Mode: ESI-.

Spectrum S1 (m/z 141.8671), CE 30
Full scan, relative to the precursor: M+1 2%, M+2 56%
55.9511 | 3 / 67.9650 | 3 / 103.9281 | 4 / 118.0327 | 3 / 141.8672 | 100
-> Likely inorganic or metal-containing ion. Elutes at 0.2 min.

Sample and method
Organism: Arabidopsis thaliana
MS platform: Thermo Q Exactive HF hybrid Orbitrap
Sample: method: HILIC amide, negative mode; material: plant tissue
Title: Arabidopsis Nit1 knockout metabolomics
Repository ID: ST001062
